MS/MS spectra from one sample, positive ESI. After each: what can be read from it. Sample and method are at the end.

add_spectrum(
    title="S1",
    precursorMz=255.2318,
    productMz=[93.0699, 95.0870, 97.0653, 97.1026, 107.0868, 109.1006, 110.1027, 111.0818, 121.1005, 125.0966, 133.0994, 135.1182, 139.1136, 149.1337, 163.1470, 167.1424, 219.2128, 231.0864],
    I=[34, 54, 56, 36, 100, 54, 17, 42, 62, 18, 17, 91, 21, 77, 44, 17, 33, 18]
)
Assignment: Ion formula C16H31O2+; adduct and structure open. A better scan would help confirm this. RT 549 s.

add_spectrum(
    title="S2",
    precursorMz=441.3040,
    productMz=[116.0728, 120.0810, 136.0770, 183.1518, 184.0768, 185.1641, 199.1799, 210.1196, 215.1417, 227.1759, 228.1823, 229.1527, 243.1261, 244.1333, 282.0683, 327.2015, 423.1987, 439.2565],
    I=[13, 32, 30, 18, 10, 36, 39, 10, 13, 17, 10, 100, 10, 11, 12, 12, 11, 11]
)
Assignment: Small ions: 136.0770 C8H10NO+, 120.0810 C8H10N+. Possible markers: 136.0770 (tyrosine immonium), 120.0810 (phenylalanine immonium). RT 248 s.

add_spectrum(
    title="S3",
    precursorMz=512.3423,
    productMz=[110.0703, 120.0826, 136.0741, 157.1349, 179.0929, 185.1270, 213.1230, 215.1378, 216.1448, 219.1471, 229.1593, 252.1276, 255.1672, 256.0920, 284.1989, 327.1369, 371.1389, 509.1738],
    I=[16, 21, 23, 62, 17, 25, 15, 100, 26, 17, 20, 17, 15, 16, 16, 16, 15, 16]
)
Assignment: Small ions: 157.1349 C8H17N2O+. RT 267 s.

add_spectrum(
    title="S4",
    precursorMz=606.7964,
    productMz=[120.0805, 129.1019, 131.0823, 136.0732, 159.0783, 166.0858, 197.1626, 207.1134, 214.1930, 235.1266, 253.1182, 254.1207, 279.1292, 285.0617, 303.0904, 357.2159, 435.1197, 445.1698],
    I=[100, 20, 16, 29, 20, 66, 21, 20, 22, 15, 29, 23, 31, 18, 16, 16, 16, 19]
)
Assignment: Small ions: 120.0805 C8H10N+. Possible markers: 120.0805 (phenylalanine immonium). RT 270 s.

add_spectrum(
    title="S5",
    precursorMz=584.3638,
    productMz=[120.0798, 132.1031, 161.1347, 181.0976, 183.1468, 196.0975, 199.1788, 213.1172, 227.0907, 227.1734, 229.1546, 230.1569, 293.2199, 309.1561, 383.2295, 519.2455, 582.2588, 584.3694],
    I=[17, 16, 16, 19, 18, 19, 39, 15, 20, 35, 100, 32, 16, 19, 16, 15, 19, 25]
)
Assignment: Small ions: 132.1031 C6H14NO2+. RT 260 s.

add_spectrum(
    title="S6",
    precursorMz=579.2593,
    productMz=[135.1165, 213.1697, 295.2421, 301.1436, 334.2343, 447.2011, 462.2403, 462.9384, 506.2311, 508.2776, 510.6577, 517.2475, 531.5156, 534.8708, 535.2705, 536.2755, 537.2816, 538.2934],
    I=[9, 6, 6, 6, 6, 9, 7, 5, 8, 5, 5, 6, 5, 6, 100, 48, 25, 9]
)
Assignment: Ion formula probably C34H35N4O5+. RT 705 s.
Peak assignments: 135.1165: C10H15+; 447.2011: C25H27N4O4+ (C9H8O lost); 506.2311: C33H32NO4+ (CH3N3O lost); 535.2705: C33H35N4O3+ (CO2 lost)

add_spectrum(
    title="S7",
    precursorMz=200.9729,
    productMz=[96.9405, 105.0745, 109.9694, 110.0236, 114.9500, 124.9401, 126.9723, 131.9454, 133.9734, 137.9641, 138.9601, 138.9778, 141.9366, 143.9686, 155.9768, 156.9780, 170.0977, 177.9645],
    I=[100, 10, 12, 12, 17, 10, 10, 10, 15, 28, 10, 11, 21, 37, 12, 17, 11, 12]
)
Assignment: Unknown. RT 977 s.

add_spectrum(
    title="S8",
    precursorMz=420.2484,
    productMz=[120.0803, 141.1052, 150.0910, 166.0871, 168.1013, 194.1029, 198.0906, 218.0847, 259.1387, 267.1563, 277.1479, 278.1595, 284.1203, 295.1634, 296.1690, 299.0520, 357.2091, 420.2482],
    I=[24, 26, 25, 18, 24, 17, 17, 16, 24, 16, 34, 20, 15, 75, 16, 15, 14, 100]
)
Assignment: Small ions: 120.0803 C8H10N+. Possible markers: 120.0803 (phenylalanine immonium). RT 268 s.

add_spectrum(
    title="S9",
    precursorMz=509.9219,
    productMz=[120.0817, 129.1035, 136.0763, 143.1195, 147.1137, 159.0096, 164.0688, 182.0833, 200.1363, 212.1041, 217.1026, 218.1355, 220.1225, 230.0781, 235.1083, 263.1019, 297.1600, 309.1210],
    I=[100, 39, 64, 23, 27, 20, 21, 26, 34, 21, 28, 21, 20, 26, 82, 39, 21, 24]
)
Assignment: Small ions: 136.0763 C8H10NO+, 129.1035 C6H13N2O+, 120.0817 C8H10N+. Possible markers: 136.0763 (tyrosine immonium), 120.0817 (phenylalanine immonium). RT 255 s.

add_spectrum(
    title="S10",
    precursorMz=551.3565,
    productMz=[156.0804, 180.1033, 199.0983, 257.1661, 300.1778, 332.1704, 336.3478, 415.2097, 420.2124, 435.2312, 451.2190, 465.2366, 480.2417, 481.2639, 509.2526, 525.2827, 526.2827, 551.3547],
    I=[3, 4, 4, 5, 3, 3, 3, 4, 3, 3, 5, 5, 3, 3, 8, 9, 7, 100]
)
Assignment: Small ions: 156.0804 C11H10N+. RT 608 s.

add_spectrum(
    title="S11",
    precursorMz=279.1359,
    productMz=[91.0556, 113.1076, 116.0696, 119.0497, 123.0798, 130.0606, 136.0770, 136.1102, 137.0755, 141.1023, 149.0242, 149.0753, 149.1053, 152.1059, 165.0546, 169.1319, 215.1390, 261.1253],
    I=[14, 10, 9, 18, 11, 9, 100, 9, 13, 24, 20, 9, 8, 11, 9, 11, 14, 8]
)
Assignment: Ion formula probably C14H19N2O4+. The call may need more than this one scan. RT 40 s.
Peak assignments: 113.1076: C6H13N2+ (C8H6O4 lost); 119.0497: C8H7O+ (C6H12N2O3 lost); 123.0798: C8H11O+ (C6H8N2O3 lost); 136.0770: C8H10NO+ (C6H9NO3 lost); 141.1023: C7H13N2O+ (C7H6O3 lost); 149.0242: C8H5O3+ (C6H14N2O lost); 165.0546: C9H9O3+ (C5H10N2O lost); 261.1253: C14H17N2O3+ (H2O lost)

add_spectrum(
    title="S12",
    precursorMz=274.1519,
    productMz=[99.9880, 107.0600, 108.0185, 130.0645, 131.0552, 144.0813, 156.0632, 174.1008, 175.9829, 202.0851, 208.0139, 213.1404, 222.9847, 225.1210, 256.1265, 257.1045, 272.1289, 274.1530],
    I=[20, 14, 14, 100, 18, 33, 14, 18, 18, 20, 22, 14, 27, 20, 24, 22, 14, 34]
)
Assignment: Small ions: 108.0185 C4H2N3O+, 107.0600 C6H7N2+. RT 184 s.

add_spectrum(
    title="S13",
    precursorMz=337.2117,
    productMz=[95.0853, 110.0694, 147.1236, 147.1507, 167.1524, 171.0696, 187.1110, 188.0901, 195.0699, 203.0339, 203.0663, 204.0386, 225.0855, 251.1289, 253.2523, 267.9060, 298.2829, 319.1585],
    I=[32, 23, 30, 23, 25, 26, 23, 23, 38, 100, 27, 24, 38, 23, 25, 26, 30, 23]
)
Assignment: Small ions: 147.1236 C5H15N4O+, 95.0853 C7H11+. RT 657 s.

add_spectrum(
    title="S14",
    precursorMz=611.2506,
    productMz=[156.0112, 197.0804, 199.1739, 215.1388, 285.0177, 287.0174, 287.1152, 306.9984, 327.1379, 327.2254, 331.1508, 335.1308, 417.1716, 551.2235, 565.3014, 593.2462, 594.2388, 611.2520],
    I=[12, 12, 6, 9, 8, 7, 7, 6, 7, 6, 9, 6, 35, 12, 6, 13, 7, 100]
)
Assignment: No annotation. RT 217 s.

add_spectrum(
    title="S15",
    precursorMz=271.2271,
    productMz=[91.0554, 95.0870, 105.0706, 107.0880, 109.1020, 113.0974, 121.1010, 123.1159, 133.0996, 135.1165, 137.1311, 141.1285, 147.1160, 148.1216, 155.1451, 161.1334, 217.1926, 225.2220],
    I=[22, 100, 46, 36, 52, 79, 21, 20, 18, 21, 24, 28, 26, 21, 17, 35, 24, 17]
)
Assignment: Ion formula probably C16H31O3+. RT 568 s.

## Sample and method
Species: Homo sapiens
Mass spectrometer: maXis
Study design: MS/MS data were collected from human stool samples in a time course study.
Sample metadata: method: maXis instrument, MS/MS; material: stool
Study: Human Stool Study from Human Stool
